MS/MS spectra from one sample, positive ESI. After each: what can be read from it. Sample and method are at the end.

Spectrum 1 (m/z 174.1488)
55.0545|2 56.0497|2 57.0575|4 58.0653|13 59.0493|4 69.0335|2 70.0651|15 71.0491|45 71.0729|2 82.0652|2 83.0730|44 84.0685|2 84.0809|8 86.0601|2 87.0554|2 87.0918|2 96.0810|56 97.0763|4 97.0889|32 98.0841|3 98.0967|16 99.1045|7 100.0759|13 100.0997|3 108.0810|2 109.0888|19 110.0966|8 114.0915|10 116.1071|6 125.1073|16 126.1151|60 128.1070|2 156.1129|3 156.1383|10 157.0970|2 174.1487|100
Ion C9H20NO2+, likely [M+H]+ of C9H19NO2; structure open. A better scan would help confirm this. Estimated probability 0.79. Elutes at 1.1 min.
Peak formulas, by exact mass: 174.1487 C9H20NO2+ precursor; 156.1383 C9H18NO+ (H2O lost); 116.1071 C6H14NO+ (C3H6O lost); 114.0915 C6H12NO+ (C3H8O lost); 110.0966 C7H12N+ (C2H8O2 lost); 100.0759 C5H10NO+ (C4H10O lost); 98.0967 C6H12N+ (C3H8O2 lost); 96.0810 C6H10N+ (C3H10O2 lost); 84.0809 C5H10N+ (C4H10O2 lost); 71.0491 C4H7O+; 70.0651 C4H8N+; 59.0493 C3H7O+; 58.0653 C3H8N+

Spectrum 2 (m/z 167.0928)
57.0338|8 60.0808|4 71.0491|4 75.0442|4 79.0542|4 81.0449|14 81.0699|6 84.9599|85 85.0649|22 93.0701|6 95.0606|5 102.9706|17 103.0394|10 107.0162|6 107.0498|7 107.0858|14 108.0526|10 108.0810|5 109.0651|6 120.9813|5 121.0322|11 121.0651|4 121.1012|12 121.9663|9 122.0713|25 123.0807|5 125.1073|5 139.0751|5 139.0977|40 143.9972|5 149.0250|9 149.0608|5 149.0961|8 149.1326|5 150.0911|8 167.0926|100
The ion is C7H11N4O+. A better scan would help confirm this. Elutes at 1.1 min.

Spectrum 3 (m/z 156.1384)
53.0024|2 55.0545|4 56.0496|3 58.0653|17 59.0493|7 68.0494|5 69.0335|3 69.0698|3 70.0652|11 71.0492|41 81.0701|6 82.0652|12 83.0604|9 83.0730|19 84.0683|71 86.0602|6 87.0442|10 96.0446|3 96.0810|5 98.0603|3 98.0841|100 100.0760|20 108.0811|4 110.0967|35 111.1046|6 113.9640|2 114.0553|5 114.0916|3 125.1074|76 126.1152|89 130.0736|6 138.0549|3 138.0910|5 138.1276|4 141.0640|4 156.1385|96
Ion formula probably C9H18NO+. May be an in-source fragment. Elutes at 1.1 min.

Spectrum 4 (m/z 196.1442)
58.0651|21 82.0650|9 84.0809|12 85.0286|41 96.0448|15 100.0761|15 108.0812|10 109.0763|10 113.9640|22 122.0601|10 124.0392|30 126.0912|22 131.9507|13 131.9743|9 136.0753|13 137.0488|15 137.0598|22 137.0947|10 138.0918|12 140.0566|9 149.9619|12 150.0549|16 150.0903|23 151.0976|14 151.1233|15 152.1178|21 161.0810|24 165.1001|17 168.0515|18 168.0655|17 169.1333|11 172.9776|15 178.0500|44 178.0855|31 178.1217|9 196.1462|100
Ion formula probably C10H18N3O+. The call may need more than this one scan. Elutes at 1.1 min.

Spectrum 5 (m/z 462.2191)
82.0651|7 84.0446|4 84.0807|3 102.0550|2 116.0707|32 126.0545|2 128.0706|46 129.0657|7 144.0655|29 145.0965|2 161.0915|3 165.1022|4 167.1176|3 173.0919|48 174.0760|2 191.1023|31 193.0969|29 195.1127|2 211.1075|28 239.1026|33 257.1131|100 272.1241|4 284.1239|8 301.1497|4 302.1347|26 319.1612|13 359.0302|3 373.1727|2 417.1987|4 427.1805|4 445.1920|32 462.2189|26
Ion formula probably C18H32N5O9+. Estimated probability 0.56. Elutes at 1.1 min.
Peak formulas, by exact mass: 462.2189 C18H32N5O9+ precursor; 445.1920 C18H29N4O9+ (NH3 lost); 417.1987 C17H29N4O8+ (CH3NO lost); 319.1612 C12H23N4O6+; 302.1347 C12H20N3O6+; 284.1239 C12H18N3O5+; 257.1131 C11H17N2O5+; 239.1026 C11H15N2O4+; 211.1075 C10H15N2O3+; 193.0969 C10H13N2O2+; 191.1023 C7H15N2O4+; 173.0919 C7H13N2O3+; 144.0655 C6H10NO3+; 129.0657 C5H9N2O2+; 128.0706 C6H10NO2+; 116.0707 C5H10NO2+; 84.0446 C4H6NO+; 82.0651 C5H8N+
Structure candidates for C18H31N5O9 [M+H]+, most likely first: 11% CC(O)C(=O)NC(C)C(=O)NC(CCC(=O)NC(CCCC(N)C(=O)O)C(=O)O)C(N)=O (in silico); 89% not listed

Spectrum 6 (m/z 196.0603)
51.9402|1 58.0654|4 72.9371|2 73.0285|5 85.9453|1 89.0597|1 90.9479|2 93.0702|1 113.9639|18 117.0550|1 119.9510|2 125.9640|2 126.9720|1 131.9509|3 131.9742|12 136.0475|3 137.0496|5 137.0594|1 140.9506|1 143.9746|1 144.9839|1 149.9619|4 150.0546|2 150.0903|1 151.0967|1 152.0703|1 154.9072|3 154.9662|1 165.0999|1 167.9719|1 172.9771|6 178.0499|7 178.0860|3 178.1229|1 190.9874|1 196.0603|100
Ion formula probably C9H10NO4+. The call may need more than this one scan. Elutes at 1.2 min.

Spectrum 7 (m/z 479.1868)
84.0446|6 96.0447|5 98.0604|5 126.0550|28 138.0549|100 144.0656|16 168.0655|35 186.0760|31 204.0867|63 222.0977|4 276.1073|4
[M+H-H2O]+ of C19H32N2O13; probably (NAG)(NAM)-None, CC(=O)NC1C(OC2C(CO)OC(O)C(NC(C)=O)C2OC(C)C(=O)O)OC(CO)C(O)C1O or a near isomer. Class: Organooxygen compounds. Estimated probability 0.82. Elutes at 1.2 min.
Peak formulas, by exact mass: 204.0867 C8H14NO5+; 186.0760 C8H12NO4+; 168.0655 C8H10NO3+; 144.0656 C6H10NO3+; 138.0549 C7H8NO2+; 126.0550 C6H8NO2+; 98.0604 C5H8NO+; 96.0447 C5H6NO+; 84.0446 C4H6NO+
Structure candidates, most likely first: 48% (NAG)(NAM)-None, CC(=O)NC1C(OC2C(CO)OC(O)C(NC(C)=O)C2OC(C)C(=O)O)OC(CO)C(O)C1O as [M+H-H2O]+; 7% (NAG)(anNAM)-None, CC(=O)NC1C(OC2C3COC(O3)C(NC(C)=O)C2OC(C)C(=O)O)OC(CO)C(O)C1O as [M+H]+; 7% beta-MurNAc-(1->4)-GlcpNAc, CC(=O)NC1C(O)OC(CO)C(OC2OC(CO)C(O)C(OC(C)C(=O)O)C2NC(C)=O)C1O as [M+H-H2O]+; 3% CC(=O)NC1C(OC(=O)C(C)OC2C(O)C(CO)OC(O)C2NC(C)=O)OC(CO)C(O)C1O as [M+H-H2O]+; 35% not listed

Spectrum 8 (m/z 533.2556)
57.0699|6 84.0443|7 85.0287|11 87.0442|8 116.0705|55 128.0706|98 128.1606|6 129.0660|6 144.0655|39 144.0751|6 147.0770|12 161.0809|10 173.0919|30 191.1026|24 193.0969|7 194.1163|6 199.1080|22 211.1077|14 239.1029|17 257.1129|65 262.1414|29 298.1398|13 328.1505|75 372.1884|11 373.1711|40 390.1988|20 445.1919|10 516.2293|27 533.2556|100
Ion C21H37N6O10+, likely [M+H]+ of C21H36N6O10; structure open. Estimated probability 0.72. Elutes at 1.2 min.
Peak formulas, by exact mass: 533.2556 C21H37N6O10+ precursor; 516.2293 C21H34N5O10+ (NH3 lost); 445.1919 C18H29N4O9+ (C3H8N2O lost); 390.1988 C15H28N5O7+; 373.1711 C15H25N4O7+; 328.1505 C14H22N3O6+; 298.1398 C13H20N3O5+; 257.1129 C11H17N2O5+; 211.1077 C10H15N2O3+; 199.1080 C9H15N2O3+; 193.0969 C10H13N2O2+; 191.1026 C7H15N2O4+; 173.0919 C7H13N2O3+; 161.0809 C7H13O4+; 147.0770 C5H11N2O3+; 144.0655 C6H10NO3+; 129.0660 C5H9N2O2+; 128.0706 C6H10NO2+; 116.0705 C5H10NO2+; 87.0442 C4H7O2+; 85.0287 C4H5O2+; 84.0443 C4H6NO+; 57.0699 C4H9+

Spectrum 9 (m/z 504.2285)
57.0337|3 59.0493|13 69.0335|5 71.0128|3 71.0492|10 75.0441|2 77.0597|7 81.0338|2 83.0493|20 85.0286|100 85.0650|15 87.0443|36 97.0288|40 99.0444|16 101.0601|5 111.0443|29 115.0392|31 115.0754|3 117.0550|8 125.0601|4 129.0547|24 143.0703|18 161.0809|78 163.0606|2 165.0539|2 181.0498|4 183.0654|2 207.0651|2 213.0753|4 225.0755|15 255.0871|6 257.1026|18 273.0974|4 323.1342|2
Ion formula probably C19H38NO14+. Estimated probability 0.59. Elutes at 1.2 min.
Peak formulas, by exact mass: 257.1026 C12H17O6+; 255.0871 C12H15O6+; 225.0755 C11H13O5+; 213.0753 C10H13O5+; 181.0498 C9H9O4+; 161.0809 C7H13O4+; 143.0703 C7H11O3+; 129.0547 C6H9O3+; 125.0601 C7H9O2+; 117.0550 C5H9O3+; 115.0392 C5H7O3+; 111.0443 C6H7O2+; 101.0601 C5H9O2+; 99.0444 C5H7O2+; 97.0288 C5H5O2+; 87.0443 C4H7O2+; 85.0650 C5H9O+; 85.0286 C4H5O2+; 83.0493 C5H7O+; 77.0597 C3H9O2+; 71.0492 C4H7O+; 69.0335 C4H5O+; 59.0493 C3H7O+

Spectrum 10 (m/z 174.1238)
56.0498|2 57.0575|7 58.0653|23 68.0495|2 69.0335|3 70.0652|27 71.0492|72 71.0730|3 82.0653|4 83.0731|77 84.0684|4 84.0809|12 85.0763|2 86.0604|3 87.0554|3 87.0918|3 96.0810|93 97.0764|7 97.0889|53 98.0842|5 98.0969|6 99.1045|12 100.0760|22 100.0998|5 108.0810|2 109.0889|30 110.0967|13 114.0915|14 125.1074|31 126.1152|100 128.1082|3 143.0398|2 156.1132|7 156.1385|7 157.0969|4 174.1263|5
Ion formula probably C7H16N3O2+. Estimated probability 0.83. Elutes at 1.2 min.
Peak formulas, by exact mass: 157.0969 C7H13N2O2+ (NH3 lost); 156.1132 C7H14N3O+ (H2O lost); 114.0915 C6H12NO+ (CH4N2O lost); 100.0760 C5H10NO+ (C2H6N2O lost); 98.0969 C6H12N+ (CH4N2O2 lost); 97.0764 C5H9N2+ (C2H7NO2 lost); 96.0810 C6H10N+ (CH6N2O2 lost); 84.0809 C5H10N+ (C2H6N2O2 lost); 71.0492 C4H7O+; 70.0652 C4H8N+; 58.0653 C3H8N+

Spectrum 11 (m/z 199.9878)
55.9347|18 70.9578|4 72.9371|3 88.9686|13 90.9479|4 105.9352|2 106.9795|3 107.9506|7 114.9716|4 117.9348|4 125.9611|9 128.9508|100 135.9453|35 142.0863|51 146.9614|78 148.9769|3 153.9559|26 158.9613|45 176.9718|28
Likely inorganic or metal-containing ion. Estimated probability 0.80. Elutes at 1.2 min.

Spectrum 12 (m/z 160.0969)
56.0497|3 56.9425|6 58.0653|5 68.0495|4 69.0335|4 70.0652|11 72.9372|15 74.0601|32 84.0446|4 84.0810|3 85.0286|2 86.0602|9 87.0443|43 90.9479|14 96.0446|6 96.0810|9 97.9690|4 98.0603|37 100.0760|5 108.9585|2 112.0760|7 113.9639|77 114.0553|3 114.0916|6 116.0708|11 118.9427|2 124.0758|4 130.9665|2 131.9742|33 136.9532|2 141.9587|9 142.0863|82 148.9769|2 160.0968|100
[M+H-H2O]+ of C7H15NO4; probably CC(NCCCC(=O)O)C(O)O or a near isomer. Estimated probability 0.77. Elutes at 1.2 min.
Peak formulas, by exact mass: 160.0968 C7H14NO3+ precursor; 142.0863 C7H12NO2+ (H2O lost); 124.0758 C7H10NO+ (2 H2O lost); 116.0708 C5H10NO2+ (C2H4O lost); 114.0916 C6H12NO+ (CH2O2 lost); 112.0760 C6H10NO+ (CH4O2 lost); 100.0760 C5H10NO+ (C2H4O2 lost); 98.0603 C5H8NO+ (C2H6O2 lost); 96.0810 C6H10N+ (CH2O2 + H2O lost); 96.0446 C5H6NO+ (C2H8O2 lost); 87.0443 C4H7O2+ (C3H7NO lost); 86.0602 C4H8NO+ (C3H6O2 lost); 84.0446 C4H6NO+ (C3H8O2 lost); 74.0601 C3H8NO+ (C4H6O2 lost); 70.0652 C4H8N+ (C3H6O3 lost); 69.0335 C4H5O+ (C3H9NO2 lost); 68.0495 C4H6N+ (C3H8O3 lost); 58.0653 C3H8N+
Structure candidates for C7H15NO4 [M+H-H2O]+, most likely first: 32% CC(NCCCC(=O)O)C(O)O; 68% not listed

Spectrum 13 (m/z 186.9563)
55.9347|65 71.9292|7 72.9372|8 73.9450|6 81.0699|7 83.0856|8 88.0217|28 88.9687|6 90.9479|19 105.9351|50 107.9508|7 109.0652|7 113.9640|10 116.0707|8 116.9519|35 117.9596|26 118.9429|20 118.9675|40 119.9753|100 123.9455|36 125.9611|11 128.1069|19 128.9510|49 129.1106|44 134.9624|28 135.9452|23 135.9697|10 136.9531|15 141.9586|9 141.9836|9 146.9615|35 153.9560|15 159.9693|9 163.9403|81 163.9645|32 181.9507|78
Likely inorganic or metal-containing ion. Estimated probability 0.80. Elutes at 1.3 min.

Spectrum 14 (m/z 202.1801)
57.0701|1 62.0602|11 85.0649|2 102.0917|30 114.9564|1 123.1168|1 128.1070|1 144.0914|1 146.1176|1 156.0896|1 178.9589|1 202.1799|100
[M+H]+ of C11H23NO2, probably 4-Hydroxy-1-(2-hydroxyethyl)-2,2,6,6-tetramethylpiperidine, CC1(C)CC(O)CC(C)(C)N1CCO. Class: Piperidines. Estimated probability 0.78. Elutes at 1.3 min.
Peak formulas, by exact mass: 202.1799 C11H24NO2+ precursor; 123.1168 C9H15+ (C2H9NO2 lost); 102.0917 C5H12NO+; 85.0649 C5H9O+; 62.0602 C2H8NO+
Structure candidates for C11H23NO2 [M+H]+, most likely first: 78% 4-Hydroxy-1-(2-hydroxyethyl)-2,2,6,6-tetramethylpiperidine, CC1(C)CC(O)CC(C)(C)N1CCO; 4% 1-(2-hydroxyethyl)-2,2,5,6-tetramethylpiperidin-4-ol, CC1C(O)CC(C)(C)N(CCO)C1C; 4% 1-(2-hydroxyethyl)-2,2,5,5-tetramethylpiperidin-4-ol, CC1(C)CN(CCO)C(C)(C)CC1O; 14% not listed

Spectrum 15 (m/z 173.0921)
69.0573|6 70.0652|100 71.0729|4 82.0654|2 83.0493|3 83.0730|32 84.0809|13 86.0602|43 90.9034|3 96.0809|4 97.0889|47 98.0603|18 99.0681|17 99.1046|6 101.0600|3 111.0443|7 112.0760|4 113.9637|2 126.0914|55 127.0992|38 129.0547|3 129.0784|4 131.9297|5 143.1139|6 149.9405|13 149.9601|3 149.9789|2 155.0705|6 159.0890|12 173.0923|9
Ion C7H13N2O3+, likely [M+H]+ of C7H12N2O3; structure open. Estimated probability 0.79. Elutes at 1.4 min.
Peak formulas, by exact mass: 173.0923 C7H13N2O3+ precursor; 111.0443 C6H7O2+ (CH6N2O lost); 98.0603 C5H8NO+ (C2H5NO2 lost); 86.0602 C4H8NO+ (C3H5NO2 lost); 84.0809 C5H10N+ (C2H3NO3 lost); 70.0652 C4H8N+

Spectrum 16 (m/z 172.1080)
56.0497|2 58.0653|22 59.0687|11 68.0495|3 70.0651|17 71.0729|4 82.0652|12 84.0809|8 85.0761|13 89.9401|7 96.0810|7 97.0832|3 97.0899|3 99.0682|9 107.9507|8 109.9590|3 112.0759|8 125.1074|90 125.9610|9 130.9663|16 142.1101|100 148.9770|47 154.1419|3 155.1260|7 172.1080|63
Ion formula probably C7H14N3O2+. Elutes at 1.5 min.

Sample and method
Species named by the depositors: Cyanobacteria
Mass spectrometer: Q Exactive
Study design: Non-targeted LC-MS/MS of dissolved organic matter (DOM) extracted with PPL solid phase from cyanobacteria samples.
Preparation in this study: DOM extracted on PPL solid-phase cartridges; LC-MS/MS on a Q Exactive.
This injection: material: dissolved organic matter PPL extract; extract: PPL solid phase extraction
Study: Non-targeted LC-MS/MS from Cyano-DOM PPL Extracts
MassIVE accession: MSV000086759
